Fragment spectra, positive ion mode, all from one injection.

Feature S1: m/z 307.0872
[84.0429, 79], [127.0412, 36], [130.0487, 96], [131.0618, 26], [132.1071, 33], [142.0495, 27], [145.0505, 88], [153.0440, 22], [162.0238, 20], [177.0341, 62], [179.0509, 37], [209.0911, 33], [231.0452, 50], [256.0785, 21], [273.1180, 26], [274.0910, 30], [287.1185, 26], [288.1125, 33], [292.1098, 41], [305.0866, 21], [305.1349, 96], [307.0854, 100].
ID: Formula: undetermined. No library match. tR 0.5 min.

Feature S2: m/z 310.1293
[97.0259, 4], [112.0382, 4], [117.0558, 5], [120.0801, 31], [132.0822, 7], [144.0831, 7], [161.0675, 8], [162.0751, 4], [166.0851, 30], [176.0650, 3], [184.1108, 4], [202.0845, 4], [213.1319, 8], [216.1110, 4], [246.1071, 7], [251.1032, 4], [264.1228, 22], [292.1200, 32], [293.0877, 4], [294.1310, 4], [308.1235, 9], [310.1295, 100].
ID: Likely formula C15H19NO6 ([M+H]+, ion C15H20NO6+). tR 0.8 min.
Assigned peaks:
- 117.0558 C5H9O3+ loss of C10H11NO3
- 120.0801 C8H10N+ loss of C7H10O6
- 132.0822 C9H10N+ loss of C6H10O6
- 264.1228 C14H18NO4+ loss of CH2O2
- 292.1200 C15H18NO5+ loss of H2O

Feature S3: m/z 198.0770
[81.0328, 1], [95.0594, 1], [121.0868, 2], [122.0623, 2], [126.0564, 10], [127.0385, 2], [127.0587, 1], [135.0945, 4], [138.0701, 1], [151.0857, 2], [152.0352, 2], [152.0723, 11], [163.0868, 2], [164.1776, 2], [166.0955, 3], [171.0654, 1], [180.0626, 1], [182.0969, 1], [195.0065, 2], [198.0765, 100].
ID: Likely formula C9H11NO4 ([M+H]+, ion C9H12NO4+). tR 0.8 min.

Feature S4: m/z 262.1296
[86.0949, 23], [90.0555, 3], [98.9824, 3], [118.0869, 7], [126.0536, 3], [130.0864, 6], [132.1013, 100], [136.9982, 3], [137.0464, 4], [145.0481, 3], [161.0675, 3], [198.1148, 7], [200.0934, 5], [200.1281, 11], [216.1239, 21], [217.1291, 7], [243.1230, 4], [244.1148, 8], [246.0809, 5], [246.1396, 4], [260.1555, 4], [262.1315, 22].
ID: Likely formula C11H19NO6 ([M+H]+, ion C11H20NO6+). Likely class: Carboxylic acids and derivatives. tR 0.5 min.
Assigned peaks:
- 118.0869 C5H12NO2+ loss of C6H8O4
- 130.0864 C6H12NO2+ loss of C5H8O4
- 132.1013 C6H14NO2+ loss of C5H6O4
- 200.0934 C9H14NO4+ loss of C2H6O2
- 200.1281 C10H18NO3+ loss of CH2O3
- 216.1239 C10H18NO4+ loss of CH2O2
- 262.1315 precursor

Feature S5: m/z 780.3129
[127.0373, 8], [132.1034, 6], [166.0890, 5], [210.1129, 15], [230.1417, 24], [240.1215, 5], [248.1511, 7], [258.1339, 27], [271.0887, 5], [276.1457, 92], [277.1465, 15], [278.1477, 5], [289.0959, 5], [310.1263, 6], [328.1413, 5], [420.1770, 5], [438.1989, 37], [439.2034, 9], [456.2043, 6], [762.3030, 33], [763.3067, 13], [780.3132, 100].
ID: Likely formula C30H53NO22 ([M+H]+, ion C30H54NO22+). Likely class: Organooxygen compounds. tR 0.8 min.
Assigned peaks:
- 132.1034 C6H14NO2+
- 210.1129 C11H16NO3+
- 248.1511 C11H22NO5+
- 258.1339 C12H20NO5+
- 276.1457 C12H22NO6+
- 328.1413 C15H22NO7+
- 438.1989 C18H32NO11+
- 762.3030 C30H52NO21+ loss of H2O
- 780.3132 precursor

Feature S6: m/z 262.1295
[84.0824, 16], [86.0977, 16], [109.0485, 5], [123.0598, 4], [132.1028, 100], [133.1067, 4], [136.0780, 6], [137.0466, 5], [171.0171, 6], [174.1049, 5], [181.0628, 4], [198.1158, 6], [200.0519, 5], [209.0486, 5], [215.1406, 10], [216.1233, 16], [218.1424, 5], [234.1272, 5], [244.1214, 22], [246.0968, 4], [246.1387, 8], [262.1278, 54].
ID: Best ion formula, uncertain: C11H20NO6+. Likely class: Carboxylic acids and derivatives. tR 0.4 min.
Assigned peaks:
- 86.0977 C5H12N+ loss of C6H8O6
- 109.0485 C3H9O4+ loss of C8H11NO2
- 132.1028 C6H14NO2+ loss of C5H6O4
- 216.1233 C10H18NO4+ loss of CH2O2
- 262.1278 precursor

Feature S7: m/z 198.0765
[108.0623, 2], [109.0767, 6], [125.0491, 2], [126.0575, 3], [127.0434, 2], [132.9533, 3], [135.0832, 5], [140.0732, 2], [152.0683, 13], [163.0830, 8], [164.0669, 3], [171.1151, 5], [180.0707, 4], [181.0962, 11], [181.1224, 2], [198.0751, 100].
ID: Best ion formula, uncertain: C9H12NO4+. A better scan would help confirm this. tR 0.8 min.

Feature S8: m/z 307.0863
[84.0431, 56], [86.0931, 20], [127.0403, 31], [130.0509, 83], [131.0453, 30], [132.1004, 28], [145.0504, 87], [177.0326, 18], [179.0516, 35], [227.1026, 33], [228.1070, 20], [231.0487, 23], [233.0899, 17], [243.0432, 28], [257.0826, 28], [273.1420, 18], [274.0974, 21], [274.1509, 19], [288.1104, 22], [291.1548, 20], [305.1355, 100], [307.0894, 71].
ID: Formula: undetermined. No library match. tR 0.5 min.

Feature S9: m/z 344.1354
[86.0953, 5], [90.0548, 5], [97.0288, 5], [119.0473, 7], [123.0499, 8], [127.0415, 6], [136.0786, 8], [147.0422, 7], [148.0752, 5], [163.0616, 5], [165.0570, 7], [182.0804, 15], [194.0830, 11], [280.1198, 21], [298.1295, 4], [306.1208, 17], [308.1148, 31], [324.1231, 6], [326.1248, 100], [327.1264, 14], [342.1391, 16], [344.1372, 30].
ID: Tentatively N-(1-deoxy-fructopyranos-1-yl)-tyrosine betaine, O=C(O)C(Cc1ccc(O)cc1)NCC1(O)OCC(O)C(O)C1O or a related isomer (C15H21NO8, [M+H]+). Likely class: Carboxylic acids and derivatives. tR 0.4 min.
Assigned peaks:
- 90.0548 C3H8NO2+
- 97.0288 C5H5O2+
- 148.0752 C9H10NO+ loss of C6H12O7
- 163.0616 C6H11O5+ loss of C9H11NO3
- 182.0804 C9H12NO3+ loss of C6H10O5
- 194.0830 C10H12NO3+ loss of C5H10O5
- 280.1198 C14H18NO5+ loss of CH2O2 + H2O
- 298.1295 C14H20NO6+ loss of CH2O2
- 306.1208 C12H20NO8+ loss of C3H2
- 308.1148 C15H18NO6+ loss of 2 H2O
- 326.1248 C15H20NO7+ loss of H2O
- 344.1372 precursor
Possible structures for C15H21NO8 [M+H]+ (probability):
- N-(1-deoxy-fructopyranos-1-yl)-tyrosine betaine, O=C(O)C(Cc1ccc(O)cc1)NCC1(O)OCC(O)C(O)C1O: 0.23
- N-Fructosyl tyrosine, O=C(O)C(Cc1ccc(O)cc1)NCC1(O)OC(CO)C(O)C1O: 0.17
- something else: 0.60

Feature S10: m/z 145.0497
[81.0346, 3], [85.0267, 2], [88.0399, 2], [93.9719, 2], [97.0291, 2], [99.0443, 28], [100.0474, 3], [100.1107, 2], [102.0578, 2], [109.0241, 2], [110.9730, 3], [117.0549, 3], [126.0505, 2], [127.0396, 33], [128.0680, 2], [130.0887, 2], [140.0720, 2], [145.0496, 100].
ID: Ion formula C6H9O4+; adduct and structure open. A better scan would help confirm this. tR 0.4 min.
Assigned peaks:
- 81.0346 C5H5O+ loss of CH2O2 + H2O
- 97.0291 C5H5O2+ loss of CH4O2
- 99.0443 C5H7O2+ loss of CH2O2
- 117.0549 C5H9O3+ loss of CO
- 127.0396 C6H7O3+ loss of H2O
- 145.0496 precursor

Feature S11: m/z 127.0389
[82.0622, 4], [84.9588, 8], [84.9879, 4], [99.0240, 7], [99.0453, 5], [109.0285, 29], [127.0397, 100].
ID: Ion formula C6H7O3+; adduct and structure open. A better scan would help confirm this. tR 0.8 min.
Assigned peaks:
- 99.0453 C5H7O2+ loss of CO
- 109.0285 C6H5O2+ loss of H2O
- 127.0397 precursor

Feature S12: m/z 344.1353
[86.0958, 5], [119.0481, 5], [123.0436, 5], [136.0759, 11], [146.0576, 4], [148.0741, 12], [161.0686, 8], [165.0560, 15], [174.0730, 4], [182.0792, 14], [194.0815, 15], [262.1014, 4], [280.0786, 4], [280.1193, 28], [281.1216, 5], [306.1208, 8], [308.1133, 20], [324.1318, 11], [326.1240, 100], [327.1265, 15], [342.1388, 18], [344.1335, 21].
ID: Tentatively N-(1-deoxy-fructopyranos-1-yl)-tyrosine betaine, O=C(O)C(Cc1ccc(O)cc1)NCC1(O)OCC(O)C(O)C1O or a related isomer (C15H21NO8, [M+H]+). Likely class: Carboxylic acids and derivatives. tR 0.4 min.
Assigned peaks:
- 86.0958 C5H12N+
- 123.0436 C7H7O2+
- 136.0759 C8H10NO+
- 165.0560 C9H9O3+ loss of C6H13NO5
- 194.0815 C10H12NO3+ loss of C5H10O5
- 280.1193 C14H18NO5+ loss of CH2O2 + H2O
- 306.1208 C12H20NO8+ loss of C3H2
- 308.1133 C15H18NO6+ loss of 2 H2O
- 326.1240 C15H20NO7+ loss of H2O
- 344.1335 precursor
Possible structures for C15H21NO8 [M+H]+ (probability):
- N-(1-deoxy-fructopyranos-1-yl)-tyrosine betaine, O=C(O)C(Cc1ccc(O)cc1)NCC1(O)OCC(O)C(O)C1O: 0.24
- N-Fructosyl tyrosine, O=C(O)C(Cc1ccc(O)cc1)NCC1(O)OC(CO)C(O)C1O: 0.17
- something else: 0.59

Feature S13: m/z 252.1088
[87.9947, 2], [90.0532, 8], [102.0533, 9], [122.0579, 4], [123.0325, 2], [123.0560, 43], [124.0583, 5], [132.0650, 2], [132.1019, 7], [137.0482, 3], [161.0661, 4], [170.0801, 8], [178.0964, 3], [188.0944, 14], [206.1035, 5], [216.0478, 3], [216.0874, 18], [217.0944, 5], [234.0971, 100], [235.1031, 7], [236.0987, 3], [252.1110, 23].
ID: Ion formula C10H14N5O3+; adduct and structure open. A better scan would help confirm this. tR 0.4 min.

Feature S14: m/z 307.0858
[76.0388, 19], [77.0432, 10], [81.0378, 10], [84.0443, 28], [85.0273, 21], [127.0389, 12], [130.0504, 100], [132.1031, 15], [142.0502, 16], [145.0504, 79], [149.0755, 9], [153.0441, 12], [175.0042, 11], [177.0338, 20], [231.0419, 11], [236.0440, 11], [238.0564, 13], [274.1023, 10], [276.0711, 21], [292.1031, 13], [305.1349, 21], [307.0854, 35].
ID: Small ions: 142.0502 C6H8NO3+, 84.0443 C4H6NO+, 76.0388 C2H6NO2+. Often a marker: 84.0443 (glutamate or glutamine fragment); isomers are possible. Tentative formulas, best first: C13H15N4O3S+ (score 0.24, explains 67%). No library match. tR 0.5 min.

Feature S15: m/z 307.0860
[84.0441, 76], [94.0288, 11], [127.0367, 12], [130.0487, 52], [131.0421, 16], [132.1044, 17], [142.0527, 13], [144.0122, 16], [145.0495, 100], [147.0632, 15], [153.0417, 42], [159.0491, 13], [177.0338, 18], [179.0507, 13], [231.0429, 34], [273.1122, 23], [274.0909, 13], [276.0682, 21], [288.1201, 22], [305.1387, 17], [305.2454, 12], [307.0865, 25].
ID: Tentative formulas, best first: C13H15N4O3S+ (score 0.23, explains 68%). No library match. tR 0.5 min.

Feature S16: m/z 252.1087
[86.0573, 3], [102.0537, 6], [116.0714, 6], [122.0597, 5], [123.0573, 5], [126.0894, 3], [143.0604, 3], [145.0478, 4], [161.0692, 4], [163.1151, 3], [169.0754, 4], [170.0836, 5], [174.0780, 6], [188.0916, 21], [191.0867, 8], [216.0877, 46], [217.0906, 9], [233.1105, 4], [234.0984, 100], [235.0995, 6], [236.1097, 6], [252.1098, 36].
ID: Best ion formula, uncertain: C9H18NO7+. tR 0.3 min.
Assigned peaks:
- 116.0714 C5H10NO2+ loss of C4H8O5
- 122.0597 C7H8NO+ loss of C2H10O6
- 188.0916 C8H14NO4+ loss of CH2O2 + H2O
- 216.0877 C9H14NO5+ loss of 2 H2O
- 234.0984 C9H16NO6+ loss of H2O
- 252.1098 precursor

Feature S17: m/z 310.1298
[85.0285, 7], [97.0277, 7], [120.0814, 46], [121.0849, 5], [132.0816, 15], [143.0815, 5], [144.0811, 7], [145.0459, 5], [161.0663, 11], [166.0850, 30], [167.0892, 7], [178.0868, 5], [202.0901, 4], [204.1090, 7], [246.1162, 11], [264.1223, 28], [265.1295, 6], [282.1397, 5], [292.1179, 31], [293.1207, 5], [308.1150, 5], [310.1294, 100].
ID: Likely formula C15H19NO6 ([M+H]+, ion C15H20NO6+). Likely class: Carboxylic acids and derivatives. tR 0.8 min.
Assigned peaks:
- 85.0285 C4H5O2+
- 97.0277 C5H5O2+
- 120.0814 C8H10N+ loss of C7H10O6
- 132.0816 C9H10N+ loss of C6H10O6
- 144.0811 C10H10N+ loss of C5H10O6
- 178.0868 C10H12NO2+ loss of C5H8O4
- 264.1223 C14H18NO4+ loss of CH2O2
- 265.1295 C14H19NO4+•
- 292.1179 C15H18NO5+ loss of H2O
- 310.1294 precursor

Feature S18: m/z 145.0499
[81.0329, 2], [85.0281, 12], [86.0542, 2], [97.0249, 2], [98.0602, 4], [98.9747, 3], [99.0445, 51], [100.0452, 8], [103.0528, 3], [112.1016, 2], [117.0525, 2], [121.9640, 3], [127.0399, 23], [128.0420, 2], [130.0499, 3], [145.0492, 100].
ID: Ion formula C6H9O4+; adduct and structure open. A better scan would help confirm this. tR 0.4 min.
Assigned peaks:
- 85.0281 C4H5O2+ loss of C2H4O2
- 99.0445 C5H7O2+ loss of CH2O2
- 127.0399 C6H7O3+ loss of H2O
- 145.0492 precursor

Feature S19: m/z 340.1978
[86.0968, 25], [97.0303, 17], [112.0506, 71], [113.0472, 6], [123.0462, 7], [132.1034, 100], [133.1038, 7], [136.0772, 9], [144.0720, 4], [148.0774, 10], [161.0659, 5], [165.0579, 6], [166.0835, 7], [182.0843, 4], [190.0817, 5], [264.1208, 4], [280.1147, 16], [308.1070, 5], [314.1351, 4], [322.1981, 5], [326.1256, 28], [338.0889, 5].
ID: Small ions: 136.0772 C8H10NO+, 132.1034 C6H14NO2+, 86.0968 C5H12N+. Often a marker: 86.0968 (leucine or isoleucine immonium); isomers are possible. Formula: undetermined. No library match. tR 0.6 min.

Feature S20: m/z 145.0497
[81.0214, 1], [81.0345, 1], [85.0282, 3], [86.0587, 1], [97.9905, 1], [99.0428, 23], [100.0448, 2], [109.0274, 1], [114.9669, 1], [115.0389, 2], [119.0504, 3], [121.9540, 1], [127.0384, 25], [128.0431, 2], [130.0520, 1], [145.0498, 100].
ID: Ion formula C6H9O4+; adduct and structure open. A better scan would help confirm this. tR 0.4 min.
Assigned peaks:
- 85.0282 C4H5O2+ loss of C2H4O2
- 115.0389 C5H7O3+ loss of CH2O
- 127.0384 C6H7O3+ loss of H2O
- 145.0498 precursor

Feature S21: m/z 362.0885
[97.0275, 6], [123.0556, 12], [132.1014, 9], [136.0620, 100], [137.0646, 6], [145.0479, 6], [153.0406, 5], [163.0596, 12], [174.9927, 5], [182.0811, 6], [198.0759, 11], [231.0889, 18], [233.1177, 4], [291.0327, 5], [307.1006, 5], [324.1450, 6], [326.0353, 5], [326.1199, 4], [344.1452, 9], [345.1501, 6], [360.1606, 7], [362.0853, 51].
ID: Best ion formula, uncertain: C11H17N5O7P+. A better scan would help confirm this. tR 0.5 min.
Assigned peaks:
- 123.0556 C6H7N2O+
- 132.1014 C6H14NO2+
- 231.0889 C9H16N2O3P+ loss of C2HN3O4
- 362.0853 precursor

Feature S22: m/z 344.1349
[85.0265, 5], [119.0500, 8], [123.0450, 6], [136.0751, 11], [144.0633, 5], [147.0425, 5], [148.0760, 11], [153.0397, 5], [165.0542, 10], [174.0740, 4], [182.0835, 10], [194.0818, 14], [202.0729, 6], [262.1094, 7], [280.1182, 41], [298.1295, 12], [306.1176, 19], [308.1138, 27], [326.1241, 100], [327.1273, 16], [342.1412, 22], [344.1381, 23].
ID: Tentatively N-(1-deoxy-fructopyranos-1-yl)-tyrosine betaine, O=C(O)C(Cc1ccc(O)cc1)NCC1(O)OCC(O)C(O)C1O or a related isomer (C15H21NO8, [M+H]+). Likely class: Carboxylic acids and derivatives. tR 0.4 min.
Assigned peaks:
- 119.0500 C8H7O+
- 123.0450 C7H7O2+
- 136.0751 C8H10NO+
- 148.0760 C9H10NO+ loss of C6H12O7
- 153.0397 C4H9O6+ loss of C11H13NO2
- 165.0542 C9H9O3+ loss of C6H13NO5
- 194.0818 C10H12NO3+ loss of C5H10O5
- 202.0729 C8H12NO5+ loss of C7H10O3
- 262.1094 C14H16NO4+ loss of CH6O4
- 280.1182 C14H18NO5+ loss of CH2O2 + H2O
- 298.1295 C14H20NO6+ loss of CH2O2
- 306.1176 C12H20NO8+ loss of C3H2
- 308.1138 C15H18NO6+ loss of 2 H2O
- 326.1241 C15H20NO7+ loss of H2O
- 344.1381 precursor
Possible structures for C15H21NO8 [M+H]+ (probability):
- N-(1-deoxy-fructopyranos-1-yl)-tyrosine betaine, O=C(O)C(Cc1ccc(O)cc1)NCC1(O)OCC(O)C(O)C1O: 0.24
- N-Fructosyl tyrosine, O=C(O)C(Cc1ccc(O)cc1)NCC1(O)OC(CO)C(O)C1O: 0.17
- something else: 0.59

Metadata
Organism or sample type: Mus musculus
MS platform: maXis
Study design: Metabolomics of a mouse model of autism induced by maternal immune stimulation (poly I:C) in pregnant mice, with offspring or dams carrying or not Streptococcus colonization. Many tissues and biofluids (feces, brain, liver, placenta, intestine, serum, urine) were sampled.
Run details: material: liver; treatment: saline, Streptococcus
Title: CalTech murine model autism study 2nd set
